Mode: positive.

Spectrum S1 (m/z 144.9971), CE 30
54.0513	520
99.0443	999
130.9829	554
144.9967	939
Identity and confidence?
Reads as inorganic or metal-containing ion. A better scan would help confirm this. Elutes at 1776 s.

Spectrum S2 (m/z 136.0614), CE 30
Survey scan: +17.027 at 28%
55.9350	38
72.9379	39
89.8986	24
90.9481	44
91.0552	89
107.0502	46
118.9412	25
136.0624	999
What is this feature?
Ion formula probably C5H6N5+. Possibly formed in the source. Elutes at 1776 s.

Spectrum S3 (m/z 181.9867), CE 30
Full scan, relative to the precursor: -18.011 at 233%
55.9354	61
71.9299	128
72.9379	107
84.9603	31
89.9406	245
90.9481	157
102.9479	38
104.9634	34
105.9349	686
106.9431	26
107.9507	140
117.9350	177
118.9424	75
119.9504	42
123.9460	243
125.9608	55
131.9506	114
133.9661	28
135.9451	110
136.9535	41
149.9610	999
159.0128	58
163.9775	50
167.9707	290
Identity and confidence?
Reads as inorganic or metal-containing ion. Elutes at 1775 s.

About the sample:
Source: Homo sapiens
Mass spectrometer: Agilent 6545 QTOF
Run details: strain: MDA-MB-231; material: breast cancer cells; genotype: control (empty vector); extract: 80% methanol; chromatography: Reversed phase; Agilent InfityLab Poroshell 120 SB-C18 (100 x 2.1mm, 2.7um)
Data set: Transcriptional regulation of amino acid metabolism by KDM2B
